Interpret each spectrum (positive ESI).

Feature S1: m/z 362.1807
peakList = [(119.0855, 294, "C9H11+"), (135.0804, 186, "C9H11O+"), (149.1325, 138, "C11H17+"), (179.1066, 451, "C11H15O2+"), (193.1222, 344, "C12H17O2+"), (197.1171, 212, "C11H17O3+"), (203.1065, 162, "C13H15O2+"), (207.1016, 102), (221.0835, 185), (221.1172, 999, "C13H17O3+"), (225.1123, 109, "C12H17O4+"), (239.1278, 349, "C13H19O4+"), (253.1071, 112, "C13H17O5+"), (253.1434, 472, "C14H21O4+"), (267.1224, 623, "C14H19O5+"), (281.1380, 923, "C15H21O5+"), (285.1328, 578, "C14H21O6+"), (313.1279, 292, "C15H21O7+")]
Identity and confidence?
Tentative composition C16H28NO8+. Observed at 3.8 min.

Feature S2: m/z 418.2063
peakList = [(109.0647, 394, "C7H9O+"), (149.0960, 174, "C10H13O+"), (159.1168, 174, "C12H15+"), (169.0858, 269, "C9H13O3+"), (173.0960, 246, "C12H13O+"), (200.1068, 150, "C13H14NO+"), (219.1015, 293, "C13H15O3+"), (221.1172, 346, "C13H17O3+"), (233.1171, 190), (263.1275, 353), (279.1223, 999), (281.1378, 713, "C15H21O5+"), (291.1222, 683, "C16H19O5+"), (309.1326, 307, "C16H21O6+"), (311.1483, 352, "C16H23O6+"), (339.1437, 931, "C17H23O7+"), (341.1594, 362, "C17H25O7+"), (369.1542, 630, "C18H25O8+")]
Which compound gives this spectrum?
C19H32NO9+; most likely C19H28O9 as [M+NH4]+. No structure assigned. Observed at 3.8 min.

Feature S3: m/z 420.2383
peakList = [(97.0648, 99, "C6H9O+"), (109.1012, 48, "C8H13+"), (135.1168, 71, "C10H15+"), (151.1118, 76, "C10H15O+"), (155.0703, 214, "C8H11O3+"), (161.0961, 437, "C11H13O+"), (172.0730, 63), (173.0961, 51, "C12H13O+"), (179.1066, 310, "C11H15O2+"), (187.0964, 143, "C9H15O4+"), (189.0904, 99, "C12H13O2+"), (207.1016, 65, "C12H15O3+"), (221.1174, 115, "C13H17O3+"), (235.0965, 278, "C13H15O4+"), (239.1278, 290, "C13H19O4+"), (267.1226, 53, "C14H19O5+"), (299.1485, 999, "C15H23O6+"), (420.2381, 357, "precursor")]
Annotation?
Tentative composition C23H34NO6+. Observed at 3.8 min.

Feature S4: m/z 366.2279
peakList = [(107.0855, 635, "C8H11+"), (113.0597, 217, "C6H9O2+"), (120.0808, 186, "C8H10N+"), (123.0804, 503, "C8H11O+"), (125.0961, 124, "C8H13O+"), (127.0753, 119, "C7H11O2+"), (134.0964, 294, "C9H12N+"), (135.0804, 191, "C9H11O+"), (141.0909, 152, "C8H13O2+"), (153.0910, 384, "C9H13O2+"), (155.1067, 172, "C9H15O2+"), (169.0859, 114, "C9H13O3+"), (172.1120, 114, "C12H14N+"), (181.0859, 999, "C10H13O3+"), (195.1014, 143, "C11H15O3+"), (215.1279, 274, "C11H19O4+"), (245.1383, 484, "C12H21O5+"), (366.2289, 188, "precursor")]
Annotation?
Tentative composition C20H32NO5+. Observed at 3.9 min.

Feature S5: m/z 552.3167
peakList = [(107.0855, 415, "C8H11+"), (173.1324, 95, "C13H17+"), (201.1272, 177, "C14H17O+"), (219.1380, 182, "C14H19O2+"), (229.1223, 193, "C15H17O2+"), (247.1327, 446, "C15H19O3+"), (257.1169, 165, "C16H17O3+"), (261.1482, 176, "C16H21O3+"), (275.1274, 185, "C16H19O4+"), (279.1586, 189, "C16H23O4+"), (289.1429, 135, "C17H21O4+"), (307.1534, 279, "C17H23O5+"), (335.1484, 118, "C18H23O6+"), (339.1802, 105, "C18H27O6+"), (367.1751, 95, "C19H27O7+"), (399.2013, 182, "C20H31O8+"), (431.2274, 999, "C21H35O9+"), (552.3166, 561, "precursor")]
What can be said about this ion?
Tentative composition C29H46NO9+. Observed at 4.1 min.

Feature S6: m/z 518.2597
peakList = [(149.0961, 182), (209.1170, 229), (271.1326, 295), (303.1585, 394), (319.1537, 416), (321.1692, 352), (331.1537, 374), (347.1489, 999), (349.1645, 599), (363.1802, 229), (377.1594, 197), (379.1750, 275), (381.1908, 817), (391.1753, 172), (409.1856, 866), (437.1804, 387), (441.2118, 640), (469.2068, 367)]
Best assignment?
By mass alone: 149.0961 C10H13O+. Formula: undetermined. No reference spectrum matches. Observed at 4.1 min.

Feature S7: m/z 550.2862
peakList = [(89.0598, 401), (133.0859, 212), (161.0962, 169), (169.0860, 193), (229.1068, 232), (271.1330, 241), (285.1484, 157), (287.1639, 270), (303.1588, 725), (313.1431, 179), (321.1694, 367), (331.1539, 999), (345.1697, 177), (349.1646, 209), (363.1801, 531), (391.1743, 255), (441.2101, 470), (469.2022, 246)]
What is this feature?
Ion formula C25H44NO12+; adduct and structure open. This scan alone may not settle the call. Some main peaks are unassigned, so the spectrum may be mixed. Observed at 4.1 min.

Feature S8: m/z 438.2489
peakList = [(108.0809, 147, "C7H10N+"), (109.1013, 300, "C8H13+"), (133.1012, 121, "C10H13+"), (137.0961, 171, "C9H13O+"), (155.0703, 202, "C8H11O3+"), (161.0962, 420, "C11H13O+"), (169.1224, 568, "C10H17O2+"), (183.1017, 297, "C10H15O3+"), (187.0966, 134, "C9H15O4+"), (189.0911, 504, "C12H13O2+"), (193.1224, 152, "C12H17O2+"), (221.1174, 999, "C13H17O3+"), (239.1279, 192, "C13H19O4+"), (249.1121, 237, "C14H17O4+"), (281.1382, 442, "C15H21O5+"), (299.1485, 111, "C15H23O6+"), (331.1752, 128, "C16H27O7+"), (438.2500, 266, "precursor")]
Identity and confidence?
Tentative composition C23H36NO7+. Observed at 4.2 min.

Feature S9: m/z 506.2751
peakList = [(107.0855, 388, "C8H11+"), (120.0807, 76, "C8H10N+"), (201.1273, 114, "C14H17O+"), (219.1380, 138, "C14H19O2+"), (229.1224, 90, "C15H17O2+"), (247.1327, 384, "C15H19O3+"), (251.1640, 76, "C15H23O3+"), (257.1170, 92, "C16H17O3+"), (261.1482, 104, "C16H21O3+"), (279.1587, 220, "C16H23O4+"), (289.1431, 85, "C17H21O4+"), (307.1534, 244, "C17H23O5+"), (335.1485, 86, "C18H23O6+"), (339.1803, 80, "C18H27O6+"), (399.2014, 999, "C20H31O8+"), (414.2274, 283, "C24H32NO5+"), (442.2224, 59, "C25H32NO6+"), (506.2749, 605, "precursor")]
Identity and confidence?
Tentative composition C27H40NO8+. Observed at 4.2 min.

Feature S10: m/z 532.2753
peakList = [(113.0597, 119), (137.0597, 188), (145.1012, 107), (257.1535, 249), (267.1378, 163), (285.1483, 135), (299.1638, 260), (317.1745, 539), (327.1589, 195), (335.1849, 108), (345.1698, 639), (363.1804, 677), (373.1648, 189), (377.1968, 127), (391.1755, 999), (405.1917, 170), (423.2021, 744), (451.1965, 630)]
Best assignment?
By mass alone: 145.1012 C11H13+, 113.0597 C6H9O2+. Formula: undetermined. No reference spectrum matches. Observed at 4.3 min.

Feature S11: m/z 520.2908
peakList = [(107.0855, 590, "C8H11+"), (134.0963, 124, "C9H12N+"), (173.1324, 93, "C13H17+"), (201.1272, 171, "C14H17O+"), (219.1380, 236, "C14H19O2+"), (229.1222, 127, "C15H17O2+"), (247.1327, 588, "C15H19O3+"), (251.1639, 115, "C15H23O3+"), (257.1170, 93, "C16H17O3+"), (261.1482, 106, "C16H21O3+"), (275.1274, 80, "C16H19O4+"), (279.1586, 305, "C16H23O4+"), (289.1428, 94, "C17H21O4+"), (307.1534, 290, "C17H23O5+"), (335.1485, 108, "C18H23O6+"), (339.1803, 97, "C18H27O6+"), (399.2013, 999, "C20H31O8+"), (520.2908, 607, "precursor")]
Best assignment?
Tentative composition C28H42NO8+. Observed at 4.3 min.

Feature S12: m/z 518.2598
peakList = [(131.0854, 107, "C10H11+"), (243.1378, 152, "C16H19O2+"), (271.1324, 242, "C17H19O3+"), (287.1637, 261, "C18H23O3+"), (303.1585, 758, "C18H23O4+"), (313.1428, 128, "C19H21O4+"), (321.1692, 329, "C18H25O5+"), (331.1537, 999, "C19H23O5+"), (345.1694, 127, "C20H25O5+"), (347.1851, 135, "C20H27O5+"), (349.1644, 180, "C19H25O6+"), (363.1800, 520, "C20H27O6+"), (377.1591, 133, "C20H25O7+"), (391.1748, 215, "C21H27O7+"), (409.1853, 129, "C19H27N3O7+•"), (423.2013, 113, "C23H27N4O4+"), (441.2115, 181, "C23H29N4O5+"), (469.2065, 182, "C24H29N4O6+")]
Identity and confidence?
Tentative composition C25H36N5O7+. The call may need more than this one scan. Observed at 4.3 min.

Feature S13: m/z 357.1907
peakList = [(121.1011, 58, "C9H13+"), (129.0546, 22), (134.0963, 76), (135.0805, 31), (135.0997, 76), (136.1032, 22), (149.0961, 44, "C10H13O+"), (149.1325, 64, "C11H17+"), (159.1168, 69, "C12H15+"), (177.1274, 719, "C12H17O+"), (187.1118, 56, "C13H15O+"), (205.1223, 999, "C13H17O2+"), (215.1069, 22), (219.1381, 41, "C14H19O2+"), (233.1172, 141), (237.1485, 230, "C14H21O3+"), (265.1432, 567, "C15H21O4+"), (269.1744, 71, "C15H25O4+")]
Best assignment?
C18H29O7+; most likely C18H28O7 as [M+H]+. No structure assigned. Observed at 4.4 min.

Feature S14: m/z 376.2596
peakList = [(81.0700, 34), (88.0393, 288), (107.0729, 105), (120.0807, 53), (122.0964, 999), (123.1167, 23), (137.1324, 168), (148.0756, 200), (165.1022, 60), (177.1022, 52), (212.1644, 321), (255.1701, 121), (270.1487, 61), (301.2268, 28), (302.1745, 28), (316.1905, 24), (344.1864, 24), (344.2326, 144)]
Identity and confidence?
Losses from the precursor: CH4O to 344.2326. Tentative formulas, best first: C21H34N3O3+ (94% of fragment height). If right, neutral C21H33N3O3, [M+H]+. If C21H34N3O3+: fragment formulas: 344.2326 C20H30N3O2+, 255.1701 C13H23N2O3+, 212.1644 C12H22NO2+, 177.1022 C10H13N2O+, 165.1022 C9H13N2O+, 148.0756 C9H10NO+, 137.1324 C10H17+, 122.0964 C8H12N+, 120.0807 C8H10N+, 88.0393 C3H6NO2+. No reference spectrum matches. Observed at 4.4 min.

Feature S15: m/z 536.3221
peakList = [(203.1429, 254, "C14H19O+"), (231.1378, 348, "C15H19O2+"), (257.1532, 124, "C17H21O2+"), (259.1325, 112, "C16H19O3+"), (263.1638, 206, "C16H23O3+"), (275.1637, 184, "C17H23O3+"), (285.1479, 108, "C18H21O3+"), (291.1584, 217, "C17H23O4+"), (317.1744, 220, "C19H25O4+"), (335.1848, 999, "C19H27O5+"), (363.1800, 300, "C20H27O6+"), (367.2113, 257, "C20H31O6+"), (395.2062, 234, "C21H31O7+"), (415.2323, 710, "C21H35O8+"), (423.2009, 102, "C22H31O8+"), (427.2322, 298, "C22H35O8+"), (455.2271, 213), (536.3225, 218, "precursor")]
Identity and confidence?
Tentative composition C29H46NO8+. Observed at 4.5 min.

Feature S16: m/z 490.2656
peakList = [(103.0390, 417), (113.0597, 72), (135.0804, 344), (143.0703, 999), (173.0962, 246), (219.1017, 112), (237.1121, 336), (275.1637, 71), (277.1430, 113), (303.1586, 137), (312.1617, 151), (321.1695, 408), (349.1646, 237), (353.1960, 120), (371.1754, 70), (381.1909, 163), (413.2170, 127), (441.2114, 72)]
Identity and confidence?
By mass alone: 143.0703 C7H11O3+, 135.0804 C9H11O+, 113.0597 C6H9O2+, 103.0390 C4H7O3+. Formula: undetermined. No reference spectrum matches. Observed at 4.5 min.

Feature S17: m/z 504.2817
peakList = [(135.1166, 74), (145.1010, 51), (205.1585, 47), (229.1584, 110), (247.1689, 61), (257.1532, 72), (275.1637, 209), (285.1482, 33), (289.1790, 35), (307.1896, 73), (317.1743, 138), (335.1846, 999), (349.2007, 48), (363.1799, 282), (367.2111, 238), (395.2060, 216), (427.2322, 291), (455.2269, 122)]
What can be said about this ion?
By mass alone: 145.1010 C11H13+, 135.1166 C10H15+. Formula: undetermined. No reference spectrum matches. Observed at 4.6 min.

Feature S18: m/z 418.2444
peakList = [(161.1324, 94, "C12H17+"), (165.0909, 45, "C10H13O2+"), (171.1167, 70, "C13H15+"), (189.1272, 387, "C13H17O+"), (199.1115, 84, "C14H15O+"), (217.1223, 998, "C14H17O2+"), (221.1535, 99, "C14H21O2+"), (231.1378, 107), (245.1171, 108), (249.1483, 788), (259.1325, 47), (277.1430, 999), (281.1742, 309, "C16H25O4+"), (291.1582, 59, "C17H23O4+"), (309.1690, 339, "C17H25O5+"), (341.1958, 360, "C18H29O6+"), (358.2013, 54), (369.1907, 238, "C19H29O7+")]
Which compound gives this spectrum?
C20H36NO8+; most likely C20H32O8 as [M+NH4]+. No structure assigned. Observed at 4.7 min.

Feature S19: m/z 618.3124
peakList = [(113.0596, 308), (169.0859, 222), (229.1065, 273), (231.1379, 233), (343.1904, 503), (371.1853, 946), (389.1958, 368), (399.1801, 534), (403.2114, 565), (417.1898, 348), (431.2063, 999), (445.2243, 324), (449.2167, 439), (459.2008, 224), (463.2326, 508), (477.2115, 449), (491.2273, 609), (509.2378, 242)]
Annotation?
By mass alone: 113.0596 C6H9O2+. Formula: undetermined. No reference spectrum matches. Observed at 4.7 min.

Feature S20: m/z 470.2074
peakList = [(95.0491, 23), (105.0335, 999, "C7H5O+"), (155.0703, 127, "C8H11O3+"), (187.0965, 70, "C9H15O4+"), (269.1017, 25), (331.1439, 53, "C21H19N2O2+"), (435.1700, 86, "C28H23N2O3+"), (453.1809, 292, "C28H25N2O4+")]
What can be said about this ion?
Tentative composition C28H28N3O4+. Observed at 4.7 min.

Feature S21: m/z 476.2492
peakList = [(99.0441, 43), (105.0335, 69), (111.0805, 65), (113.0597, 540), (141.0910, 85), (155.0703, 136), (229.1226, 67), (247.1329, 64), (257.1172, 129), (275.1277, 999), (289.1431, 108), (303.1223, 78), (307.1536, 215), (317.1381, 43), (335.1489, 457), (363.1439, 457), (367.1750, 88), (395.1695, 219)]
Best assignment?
By mass alone: 155.0703 C8H11O3+, 141.0910 C8H13O2+, 113.0597 C6H9O2+, 111.0805 C7H11O+. Formula: undetermined. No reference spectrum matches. Observed at 4.7 min.

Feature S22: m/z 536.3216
peakList = [(115.0752, 67, "C6H11O2+"), (134.0962, 171), (147.1166, 64, "C11H15+"), (175.1479, 118, "C13H19+"), (185.1323, 136, "C14H17+"), (203.1429, 630, "C14H19O+"), (213.1272, 100, "C15H17O+"), (231.1378, 895, "C15H19O2+"), (235.1690, 97, "C15H23O2+"), (245.1534, 76, "C16H21O2+"), (259.1325, 249, "C16H19O3+"), (263.1638, 480, "C16H23O3+"), (291.1584, 517, "C17H23O4+"), (295.1896, 57, "C17H27O4+"), (319.1533, 57, "C18H23O5+"), (323.1849, 101, "C18H27O5+"), (415.2323, 999, "C21H35O8+"), (536.3217, 388, "precursor")]
What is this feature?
C29H46NO8+; most likely C29H42O8 as [M+NH4]+. No structure assigned. This scan alone may not settle the call. Observed at 4.7 min.

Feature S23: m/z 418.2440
peakList = [(105.0335, 209, "C7H5O+"), (189.1273, 184, "C13H17O+"), (199.1116, 97, "C14H15O+"), (217.1224, 359, "C14H17O2+"), (221.1537, 122, "C14H21O2+"), (227.1067, 130, "C15H15O2+"), (231.1380, 98), (245.1172, 132), (249.1484, 486), (259.1326, 105), (277.1431, 999), (281.1741, 91, "C16H25O4+"), (305.1379, 144, "C17H21O5+"), (309.1690, 190, "C17H25O5+"), (337.1643, 252, "C18H25O6+"), (341.1959, 86, "C18H29O6+"), (358.2026, 103), (369.1910, 367, "C19H29O7+")]
Identity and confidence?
C20H36NO8+; most likely C20H32O8 as [M+NH4]+. No structure assigned. Observed at 4.8 min.

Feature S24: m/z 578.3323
peakList = [(113.0596, 999, "C6H9O2+"), (135.0804, 119, "C9H11O+"), (161.0961, 22), (223.1329, 339, "C13H19O3+"), (379.2116, 31)]
Annotation?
C31H48NO9+; most likely C31H44O9 as [M+NH4]+. No structure assigned. Observed at 4.8 min.
Ranked candidates for C31H44O9 [M+NH4]+: C=C(C)C(=O)OCCOCCOCCOCCOc1ccc(C(C)(C)c2ccc(OCCOCCO)cc2)cc1 (in silico) 0.18 | other 0.82

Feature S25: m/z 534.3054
peakList = [(113.0596, 999, "C6H9O2+"), (135.0803, 184, "C9H11O+"), (161.0961, 21), (179.1066, 242, "C11H15O2+"), (223.1329, 145, "C13H19O3+"), (335.1850, 20)]
Which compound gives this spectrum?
C29H44NO8+; most likely C29H40O8 as [M+NH4]+. No structure assigned. Observed at 4.9 min.
Ranked candidates for C29H40O8 [M+NH4]+: C=C(C)C(=O)OCCOCCOCCOc1ccc(C(C)(C)c2ccc(OCCOCCO)cc2)cc1 (in silico) 0.15 | other 0.85

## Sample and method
Sample origin: Homo sapiens
Mass spectrometer: Q Exactive
Preparation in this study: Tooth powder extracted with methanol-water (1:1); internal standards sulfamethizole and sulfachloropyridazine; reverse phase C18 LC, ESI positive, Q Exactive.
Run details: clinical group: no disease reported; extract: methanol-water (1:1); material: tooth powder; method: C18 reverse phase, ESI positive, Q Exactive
Study: phase2 1000 teeth
Repository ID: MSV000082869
